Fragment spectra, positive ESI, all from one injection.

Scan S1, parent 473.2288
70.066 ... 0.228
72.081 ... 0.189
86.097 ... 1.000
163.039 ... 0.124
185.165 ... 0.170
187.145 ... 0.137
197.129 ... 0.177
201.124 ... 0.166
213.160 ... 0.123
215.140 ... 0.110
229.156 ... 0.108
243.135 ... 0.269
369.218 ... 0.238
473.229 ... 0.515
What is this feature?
Ion formula probably C25H33N2O7+. (p = 0.53). RT 163 s.
Chance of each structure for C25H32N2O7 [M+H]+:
0.34 2-Hydroxy-imipramine glucuronide, CN(C)CCCN1c2ccccc2CCc2cc(OC3OC(C(=O)O)C(O)C(O)C3O)ccc21
0.66 something else
Assigned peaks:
70.066 = C4H8N+
72.081 = C4H10N+
86.097 = C5H12N+
163.039 = C9H7O3+
185.165 = C10H21N2O+
187.145 = C9H19N2O2+
197.129 = C10H17N2O2+
201.124 = C9H17N2O3+
213.160 = C11H21N2O2+
215.140 = C10H19N2O3+
229.156 = C11H21N2O3+
243.135 = C11H19N2O4+
369.218 = C22H29N2O3+
473.229 = C25H33N2O7+ (precursor)

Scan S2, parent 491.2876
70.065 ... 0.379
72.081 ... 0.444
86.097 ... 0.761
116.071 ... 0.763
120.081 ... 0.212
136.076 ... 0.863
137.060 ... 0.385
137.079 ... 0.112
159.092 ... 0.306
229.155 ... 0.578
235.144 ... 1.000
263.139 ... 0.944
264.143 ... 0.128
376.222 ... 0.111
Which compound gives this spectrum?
Formula candidates: C23H44N2O7P+ (score 0.11, explains 91%). Small ions: 159.092 C10H11N2+, 137.060 C8H9O2+, 136.076 C8H10NO+, 120.081 C8H10N+, 116.071 C5H10NO2+, 86.097 C5H12N+, 72.081 C4H10N+, 70.065 C4H8N+. RT 165 s.

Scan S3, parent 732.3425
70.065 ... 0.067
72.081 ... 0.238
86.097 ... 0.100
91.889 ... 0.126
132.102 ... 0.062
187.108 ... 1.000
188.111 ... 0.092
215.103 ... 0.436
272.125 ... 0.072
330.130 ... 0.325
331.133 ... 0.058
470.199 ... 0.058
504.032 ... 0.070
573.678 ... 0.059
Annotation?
Small ions: 132.102 C6H14NO2+, 86.097 C5H12N+, 72.081 C4H10N+, 70.065 C4H8N+. RT 165 s.

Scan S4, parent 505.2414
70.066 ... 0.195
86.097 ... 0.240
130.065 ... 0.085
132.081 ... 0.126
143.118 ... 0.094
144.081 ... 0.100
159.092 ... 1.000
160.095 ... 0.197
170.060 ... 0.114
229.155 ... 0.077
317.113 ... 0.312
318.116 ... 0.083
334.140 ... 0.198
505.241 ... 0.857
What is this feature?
Formula candidates: C23H33N6O7+ (score 0.14, explains 100%). Small ions: 159.092 C10H11N2+, 144.081 C10H10N+, 143.118 C7H15N2O+, 132.081 C9H10N+, 130.065 C9H8N+, 86.097 C5H12N+, 70.066 C4H8N+. RT 167 s.

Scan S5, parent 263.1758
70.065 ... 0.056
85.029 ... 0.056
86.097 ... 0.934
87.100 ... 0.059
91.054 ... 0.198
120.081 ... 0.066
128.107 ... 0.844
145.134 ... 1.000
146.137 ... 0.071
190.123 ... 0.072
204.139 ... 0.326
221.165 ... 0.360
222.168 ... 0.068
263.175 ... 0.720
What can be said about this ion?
Likely N1-acetyl-N7-phenylacetyl cadaverine, CC(=O)NCCCCCNC(=O)Cc1ccccc1 (C15H22N2O2, [M+H]+). Class: Benzene and substituted derivatives. (p = 0.74). RT 178 s.
Chance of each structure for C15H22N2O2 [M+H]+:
0.74 N1-acetyl-N7-phenylacetyl cadaverine, CC(=O)NCCCCCNC(=O)Cc1ccccc1
0.26 something else
Assigned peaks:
70.065 = C4H8N+
85.029 = C4H5O2+
86.097 = C5H12N+
91.054 = C7H7+ benzyl/tropylium
120.081 = C8H10N+
128.107 = C7H14NO+ (piece *CCCCCNC(C)=O)
145.134 = C7H17N2O+ (piece *NCCCCCNC(C)=O)
190.123 = C12H16NO+ (piece *CCCCNC(=O)Cc1ccccc1)
204.139 = C13H18NO+ (piece *CCCCCNC(=O)Cc1ccccc1)
221.165 = C13H21N2O+ loss of C2H2O
263.175 = C15H23N2O2+ (precursor)

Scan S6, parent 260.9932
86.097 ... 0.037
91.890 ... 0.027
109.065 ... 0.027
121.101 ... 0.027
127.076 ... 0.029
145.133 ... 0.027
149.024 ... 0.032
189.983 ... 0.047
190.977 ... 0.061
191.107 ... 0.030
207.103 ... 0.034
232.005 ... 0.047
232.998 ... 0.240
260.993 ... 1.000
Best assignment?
Precursor loses CO to 232.998. RT 178 s.

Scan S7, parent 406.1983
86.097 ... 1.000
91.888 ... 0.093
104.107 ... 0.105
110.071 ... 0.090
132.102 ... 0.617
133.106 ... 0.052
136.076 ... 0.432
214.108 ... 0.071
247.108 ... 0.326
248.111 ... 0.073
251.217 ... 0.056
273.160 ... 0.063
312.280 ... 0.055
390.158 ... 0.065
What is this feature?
Formula candidates: C20H28N3O6+ (score 0.23, explains 76%). Small ions: 136.076 C8H10NO+, 132.102 C6H14NO2+, 110.071 C5H8N3+, 104.107 C5H14NO+, 86.097 C5H12N+. RT 179 s.

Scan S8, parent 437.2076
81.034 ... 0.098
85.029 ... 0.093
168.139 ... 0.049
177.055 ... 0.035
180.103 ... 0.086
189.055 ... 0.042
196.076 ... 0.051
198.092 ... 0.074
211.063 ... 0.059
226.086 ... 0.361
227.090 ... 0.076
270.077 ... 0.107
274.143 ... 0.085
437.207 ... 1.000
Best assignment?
Likely formula C25H28N2O5 ([M+H]+, ion C25H29N2O5+). (p = 0.76). RT 179 s.
Assigned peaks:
81.034 = C5H5O+
85.029 = C4H5O2+
168.139 = C10H18NO+
177.055 = C10H9O3+
180.103 = C10H14NO2+
189.055 = C11H9O3+
196.076 = C13H10NO+
198.092 = C13H12NO+
211.063 = C13H9NO2+•
226.086 = C14H12NO2+
270.077 = C15H12NO4+
274.143 = C16H20NO3+
437.207 = C25H29N2O5+ (precursor)

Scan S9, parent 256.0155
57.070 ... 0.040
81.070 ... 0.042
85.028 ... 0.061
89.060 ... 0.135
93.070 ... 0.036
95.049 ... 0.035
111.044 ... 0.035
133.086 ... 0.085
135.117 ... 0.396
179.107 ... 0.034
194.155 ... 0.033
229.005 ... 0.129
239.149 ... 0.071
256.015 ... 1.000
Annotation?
Precursor loses HCN to 229.005. RT 182 s.

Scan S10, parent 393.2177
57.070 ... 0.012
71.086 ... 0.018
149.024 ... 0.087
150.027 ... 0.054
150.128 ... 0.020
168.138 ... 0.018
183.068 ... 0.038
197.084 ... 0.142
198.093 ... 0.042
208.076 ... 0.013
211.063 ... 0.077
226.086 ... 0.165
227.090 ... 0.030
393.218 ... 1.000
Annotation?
Ion formula probably C24H29N2O3+. (p = 0.71). RT 187 s.
Assigned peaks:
57.070 = C4H9+
71.086 = C5H11+
149.024 = C8H5O3+
150.128 = C10H16N+
168.138 = C10H18NO+
183.068 = C12H9NO+•
197.084 = C13H11NO+•
208.076 = C14H10NO+
211.063 = C13H9NO2+•
226.086 = C14H12NO2+
393.218 = C24H29N2O3+ (precursor)

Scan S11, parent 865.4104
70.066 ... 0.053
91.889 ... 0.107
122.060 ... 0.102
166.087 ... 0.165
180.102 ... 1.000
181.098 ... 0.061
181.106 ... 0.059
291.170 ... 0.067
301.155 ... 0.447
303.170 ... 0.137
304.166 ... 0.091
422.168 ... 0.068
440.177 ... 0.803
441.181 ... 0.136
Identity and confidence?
Small ions: 122.060 C7H8NO+, 70.066 C4H8N+. RT 195 s.

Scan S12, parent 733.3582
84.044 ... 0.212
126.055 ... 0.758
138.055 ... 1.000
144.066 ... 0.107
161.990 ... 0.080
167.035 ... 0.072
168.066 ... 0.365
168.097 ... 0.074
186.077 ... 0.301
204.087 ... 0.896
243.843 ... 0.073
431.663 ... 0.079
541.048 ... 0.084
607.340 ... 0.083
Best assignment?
Small ions: 168.066 C8H10NO3+, 144.066 C6H10NO3+, 138.055 C7H8NO2+, 126.055 C6H8NO2+, 84.044 C4H6NO+. RT 197 s.

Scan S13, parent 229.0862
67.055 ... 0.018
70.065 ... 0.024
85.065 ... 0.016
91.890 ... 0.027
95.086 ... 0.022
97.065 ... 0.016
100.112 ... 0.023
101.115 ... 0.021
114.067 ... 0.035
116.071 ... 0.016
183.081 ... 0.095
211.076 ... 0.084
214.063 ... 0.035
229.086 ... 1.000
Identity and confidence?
Precursor loses H2O to 211.076, CH2O2 to 183.081. Small ions: 114.067 C4H8N3O+, 100.112 C6H14N+, 97.065 C6H9O+, 70.065 C4H8N+, 67.055 C5H7+. RT 201 s.

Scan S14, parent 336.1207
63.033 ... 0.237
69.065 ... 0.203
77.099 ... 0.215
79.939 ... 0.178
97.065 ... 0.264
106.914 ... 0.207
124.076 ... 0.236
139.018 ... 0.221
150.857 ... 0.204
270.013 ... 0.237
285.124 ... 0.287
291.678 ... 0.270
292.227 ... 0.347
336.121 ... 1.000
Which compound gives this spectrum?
Composition C18H19NNaO4+; not identified further. This ion alone may not settle the call. RT 202 s.

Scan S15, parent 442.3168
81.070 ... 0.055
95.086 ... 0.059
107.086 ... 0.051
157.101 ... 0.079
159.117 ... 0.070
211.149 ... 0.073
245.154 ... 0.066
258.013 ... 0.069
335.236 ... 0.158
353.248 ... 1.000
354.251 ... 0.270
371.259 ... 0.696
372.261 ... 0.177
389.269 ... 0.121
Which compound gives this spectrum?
[M+NH4]+ of C24H40O6; best candidate, uncertain: CC(CCC(=O)O)C1CCC2C3C(O)C(O)C4CC(O)CCC4(C)C3CC(O)C12C. Class: Steroids and steroid derivatives. (p = 0.66). RT 210 s.
Chance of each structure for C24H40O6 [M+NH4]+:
0.66 CC(CCC(=O)O)C1CCC2C3C(O)C(O)C4CC(O)CCC4(C)C3CC(O)C12C
0.04 CC(CCC(=O)O)C1CCC2C3C(O)CC4(O)CC(O)CCC4(C)C3CC(O)C12C
0.03 2b-Hydroxycholate, CC(CCC(=O)O)C1CCC2C3C(O)CC4CC(O)C(O)CC4(C)C3CC(O)C12C
0.27 something else
Assigned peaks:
81.070 = C6H9+
95.086 = C7H11+
107.086 = C8H11+
157.101 = C12H13+
159.117 = C12H15+
211.149 = C16H19+
353.248 = C24H33O2+ loss of H11NO4
371.259 = C24H35O3+ loss of H9NO3
389.269 = C24H37O4+ loss of 2 H2O + NH3

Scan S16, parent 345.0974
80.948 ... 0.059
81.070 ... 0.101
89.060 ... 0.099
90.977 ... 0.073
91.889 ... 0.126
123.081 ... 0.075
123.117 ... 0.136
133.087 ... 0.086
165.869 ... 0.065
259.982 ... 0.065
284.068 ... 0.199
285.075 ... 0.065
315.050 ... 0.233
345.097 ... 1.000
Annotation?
Likely formula C18H16O7 ([M+H]+, ion C18H17O7+). RT 211 s.

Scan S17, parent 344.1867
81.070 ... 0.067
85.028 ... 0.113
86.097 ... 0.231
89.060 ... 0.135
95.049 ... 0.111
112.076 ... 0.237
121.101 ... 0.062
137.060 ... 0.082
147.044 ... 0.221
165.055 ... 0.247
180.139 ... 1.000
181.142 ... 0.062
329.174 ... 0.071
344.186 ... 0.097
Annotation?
Ion formula probably C20H26NO4+. (p = 0.55). RT 216 s.
Assigned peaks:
81.070 = C6H9+
85.028 = C4H5O2+
86.097 = C5H12N+
95.049 = C6H7O+
112.076 = C6H10NO+
121.101 = C9H13+
137.060 = C8H9O2+
147.044 = C9H7O2+
165.055 = C9H9O3+
180.139 = C11H18NO+
344.186 = C20H26NO4+ (precursor)

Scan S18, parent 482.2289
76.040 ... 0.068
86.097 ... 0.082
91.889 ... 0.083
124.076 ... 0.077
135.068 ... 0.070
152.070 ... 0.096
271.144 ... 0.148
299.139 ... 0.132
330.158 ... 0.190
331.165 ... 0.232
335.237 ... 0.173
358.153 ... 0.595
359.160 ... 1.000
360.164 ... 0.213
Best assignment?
Ion formula probably C26H32N3O6+. Class: Tetrapyrroles and derivatives. Possibly formed in the source. (p = 0.84). RT 219 s.
Assigned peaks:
76.040 = C2H6NO2+
86.097 = C5H12N+
124.076 = C7H10NO+
152.070 = C8H10NO2+
271.144 = C16H19N2O2+
299.139 = C17H19N2O3+
330.158 = C18H22N2O4+•
331.165 = C18H23N2O4+
335.237 = C24H31O+
358.153 = C19H22N2O5+•
359.160 = C19H23N2O5+

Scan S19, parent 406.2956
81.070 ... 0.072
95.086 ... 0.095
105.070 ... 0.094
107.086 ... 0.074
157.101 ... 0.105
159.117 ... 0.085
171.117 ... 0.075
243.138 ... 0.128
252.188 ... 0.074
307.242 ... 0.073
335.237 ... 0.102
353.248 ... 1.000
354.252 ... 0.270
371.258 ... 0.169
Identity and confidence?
Tentatively 3,12-Diketocholanic acid, CC(CCC(=O)O)C1CCC2C3CCC4CC(=O)CCC4(C)C3CC(=O)C12C or a related isomer (C24H36O4, [M+NH4]+). Class: Steroids and steroid derivatives. This scan alone may not settle the call. (p = 0.50). RT 253 s.
Chance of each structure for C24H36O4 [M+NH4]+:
0.39 3,12-Diketocholanic acid, CC(CCC(=O)O)C1CCC2C3CCC4CC(=O)CCC4(C)C3CC(=O)C12C
0.05 3,6-Diketocholanic acid, CC(CCC(=O)O)C1CCC2C3CC(=O)C4CC(=O)CCC4(C)C3CCC12C
0.56 something else
Assigned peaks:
81.070 = C6H9+
95.086 = C7H11+
105.070 = C8H9+
107.086 = C8H11+
157.101 = C12H13+
159.117 = C12H15+
171.117 = C13H15+
307.242 = C23H31+ loss of CH9NO4
335.237 = C24H31O+ loss of H9NO3
353.248 = C24H33O2+ loss of 2 H2O + NH3
371.258 = C24H35O3+ loss of H2O + NH3

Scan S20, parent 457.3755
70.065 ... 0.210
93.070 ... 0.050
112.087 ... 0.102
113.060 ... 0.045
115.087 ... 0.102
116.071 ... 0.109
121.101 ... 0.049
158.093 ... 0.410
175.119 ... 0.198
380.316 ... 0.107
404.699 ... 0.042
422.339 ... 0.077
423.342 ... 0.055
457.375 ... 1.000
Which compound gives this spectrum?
Ion formula probably C24H49N4O4+. Class: Carboxylic acids and derivatives. (p = 0.87). RT 267 s.
Chance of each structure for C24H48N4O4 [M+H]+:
0.11 CCCCCCCCCCCCCCCC(O)CC(=O)NC(CCCNC(=N)N)C(=O)O (in silico)
0.89 something else
Assigned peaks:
70.065 = C4H8N+
93.070 = C7H9+
112.087 = C5H10N3+
113.060 = C6H9O2+
115.087 = C5H11N2O+
116.071 = C5H10NO2+
121.101 = C9H13+
158.093 = C6H12N3O2+
175.119 = C6H15N4O2+
380.316 = C23H42NO3+ loss of CH7N3O
422.339 = C24H44N3O3+ loss of H2O + NH3
457.375 = C24H49N4O4+ (precursor)

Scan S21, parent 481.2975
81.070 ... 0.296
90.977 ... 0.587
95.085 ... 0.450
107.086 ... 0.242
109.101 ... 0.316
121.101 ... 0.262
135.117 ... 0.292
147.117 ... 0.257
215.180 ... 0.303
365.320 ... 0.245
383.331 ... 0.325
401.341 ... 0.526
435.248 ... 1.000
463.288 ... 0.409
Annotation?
Composition C27H45O5S+; not identified further. Class: Steroids and steroid derivatives. (p = 0.95). RT 275 s.
Assigned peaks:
81.070 = C6H9+
95.085 = C7H11+
107.086 = C8H11+
109.101 = C8H13+
121.101 = C9H13+
135.117 = C10H15+
147.117 = C11H15+
215.180 = C16H23+
383.331 = C27H43O+ loss of H2O4S
401.341 = C27H45O2+ loss of SO3
463.288 = C27H43O4S+ loss of H2O

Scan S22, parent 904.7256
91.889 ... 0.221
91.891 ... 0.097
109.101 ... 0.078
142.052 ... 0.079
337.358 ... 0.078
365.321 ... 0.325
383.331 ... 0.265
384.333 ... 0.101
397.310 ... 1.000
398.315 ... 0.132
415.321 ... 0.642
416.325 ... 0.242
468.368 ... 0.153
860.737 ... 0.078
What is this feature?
Small ions: 109.101 C8H13+. RT 301 s.

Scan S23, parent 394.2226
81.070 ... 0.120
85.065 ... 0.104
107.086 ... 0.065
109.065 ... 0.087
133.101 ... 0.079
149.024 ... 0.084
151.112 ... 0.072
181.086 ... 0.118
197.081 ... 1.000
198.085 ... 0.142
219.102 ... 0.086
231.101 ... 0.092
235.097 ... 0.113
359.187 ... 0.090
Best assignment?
Ion formula probably C21H32NO6+. (p = 0.79). RT 303 s.
Assigned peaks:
81.070 = C6H9+
85.065 = C5H9O+
107.086 = C8H11+
109.065 = C7H9O+
133.101 = C10H13+
149.024 = C8H5O3+
151.112 = C10H15O+
181.086 = C10H13O3+
197.081 = C10H13O4+
219.102 = C13H15O3+
231.101 = C14H15O3+
235.097 = C13H15O4+
359.187 = C21H27O5+ loss of H2O + NH3

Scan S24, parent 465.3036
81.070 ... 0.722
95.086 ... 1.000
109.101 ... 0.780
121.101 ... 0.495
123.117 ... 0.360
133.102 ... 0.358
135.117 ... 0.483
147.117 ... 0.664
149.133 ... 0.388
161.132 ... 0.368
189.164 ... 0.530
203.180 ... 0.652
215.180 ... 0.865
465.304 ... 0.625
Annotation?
Likely formula C27H48O6S ([M+H-2H2O]+, ion C27H45O4S+). Class: Steroids and steroid derivatives. (p = 0.89). RT 308 s.
Chance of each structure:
0.10 CC(CCCC(C)C1CCC2C3C(O)CC4CC(O)CCC4(C)C3CCC12C)COS(=O)(=O)O as [M+H-2H2O]+ (in silico)
0.07 CC(C)=CCCC(C)C1CCC2C3CC=C4CC(OS(=O)(=O)O)CCC4(C)C3CCC12C as [M+H]+
0.05 CC(C)C(CCC(C)C1CCC2C3C(O)CC4CC(O)CCC4(C)C3CCC12C)OS(=O)(=O)O as [M+H-2H2O]+
0.78 something else
Assigned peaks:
81.070 = C6H9+
95.086 = C7H11+
109.101 = C8H13+
121.101 = C9H13+
123.117 = C9H15+
133.102 = C10H13+
135.117 = C10H15+
147.117 = C11H15+
149.133 = C11H17+
161.132 = C12H17+
189.164 = C14H21+
203.180 = C15H23+
215.180 = C16H23+
465.304 = C27H45O4S+ (precursor)

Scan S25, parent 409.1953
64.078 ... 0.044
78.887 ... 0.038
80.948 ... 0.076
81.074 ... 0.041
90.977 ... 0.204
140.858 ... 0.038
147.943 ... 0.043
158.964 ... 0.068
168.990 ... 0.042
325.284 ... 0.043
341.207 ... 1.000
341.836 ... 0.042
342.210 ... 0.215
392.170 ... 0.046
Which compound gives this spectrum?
Formula candidates: C24H29N2O2S+ (score 0.46, explains 37%). RT 317 s.

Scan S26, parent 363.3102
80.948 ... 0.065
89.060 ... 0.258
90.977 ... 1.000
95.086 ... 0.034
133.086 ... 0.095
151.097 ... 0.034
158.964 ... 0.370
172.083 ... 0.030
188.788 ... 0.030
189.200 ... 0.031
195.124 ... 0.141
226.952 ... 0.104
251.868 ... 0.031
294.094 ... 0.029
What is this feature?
Ion formula probably C20H43O5+. Much of the strong signal is not assigned to this ion. RT 361 s.

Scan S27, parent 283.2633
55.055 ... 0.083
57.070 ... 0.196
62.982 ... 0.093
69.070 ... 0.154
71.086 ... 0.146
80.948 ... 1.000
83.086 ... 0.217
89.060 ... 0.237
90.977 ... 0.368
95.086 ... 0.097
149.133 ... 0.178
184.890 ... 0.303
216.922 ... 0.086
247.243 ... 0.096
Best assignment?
Composition C18H35O2+; not identified further. Much of the strong signal is not assigned to this ion. RT 387 s.

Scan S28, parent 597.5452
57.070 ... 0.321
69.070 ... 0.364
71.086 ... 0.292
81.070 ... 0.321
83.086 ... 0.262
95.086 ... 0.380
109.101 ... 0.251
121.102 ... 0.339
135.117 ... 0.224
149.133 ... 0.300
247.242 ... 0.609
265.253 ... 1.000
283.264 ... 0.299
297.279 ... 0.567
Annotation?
Likely formula C37H72O5 ([M+H]+, ion C37H73O5+). Class: Fatty Acyls. (p = 0.86). RT 470 s.
Chance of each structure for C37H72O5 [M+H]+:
0.26 (18-methoxy-18-oxooctadecan-7-yl) 12-hydroxyoctadecanoate, CCCCCCC(O)CCCCCCCCCCC(=O)OC(CCCCCC)CCCCCCCCCCC(=O)OC
0.74 something else
Assigned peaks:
57.070 = C4H9+
69.070 = C5H9+
71.086 = C5H11+
81.070 = C6H9+
83.086 = C6H11+
95.086 = C7H11+
109.101 = C8H13+
121.102 = C9H13+
135.117 = C10H15+
149.133 = C11H17+
247.242 = C18H31+
265.253 = C18H33O+
283.264 = C18H35O2+
297.279 = C19H37O2+

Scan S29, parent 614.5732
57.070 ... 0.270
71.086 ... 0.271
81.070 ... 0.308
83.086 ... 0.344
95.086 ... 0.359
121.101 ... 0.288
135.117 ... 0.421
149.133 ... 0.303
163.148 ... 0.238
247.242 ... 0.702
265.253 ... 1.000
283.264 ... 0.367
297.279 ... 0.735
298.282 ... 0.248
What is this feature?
Tentatively (18-methoxy-18-oxooctadecan-7-yl) 12-hydroxyoctadecanoate, CCCCCCC(O)CCCCCCCCCCC(=O)OC(CCCCCC)CCCCCCCCCCC(=O)OC or a related isomer (C37H72O5, [M+NH4]+). Class: Fatty Acyls. (p = 0.52). RT 471 s.
Chance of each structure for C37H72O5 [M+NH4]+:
0.20 (18-methoxy-18-oxooctadecan-7-yl) 12-hydroxyoctadecanoate, CCCCCCC(O)CCCCCCCCCCC(=O)OC(CCCCCC)CCCCCCCCCCC(=O)OC
0.80 something else
Assigned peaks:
57.070 = C4H9+
71.086 = C5H11+
81.070 = C6H9+
83.086 = C6H11+
95.086 = C7H11+
121.101 = C9H13+
135.117 = C10H15+
149.133 = C11H17+
163.148 = C12H19+
247.242 = C18H31+
265.253 = C18H33O+
283.264 = C18H35O2+
297.279 = C19H37O2+

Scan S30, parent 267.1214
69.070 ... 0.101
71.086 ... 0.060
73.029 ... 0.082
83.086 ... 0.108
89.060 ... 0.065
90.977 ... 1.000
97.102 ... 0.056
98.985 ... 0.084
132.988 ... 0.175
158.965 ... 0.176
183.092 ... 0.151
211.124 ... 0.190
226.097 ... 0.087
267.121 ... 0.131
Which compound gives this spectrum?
Small ions: 97.102 C7H13+, 89.060 C4H9O2+, 83.086 C6H11+, 73.029 C3H5O2+, 71.086 C5H11+, 69.070 C5H9+. RT 491 s.

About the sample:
Organism: Homo sapiens
MS platform: Q Exactive
Preparation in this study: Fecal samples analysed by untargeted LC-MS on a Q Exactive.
Clinical group: inflammatory bowel disease
Material: feces
Project: IBD Stool Samples Metabolomics
Accession: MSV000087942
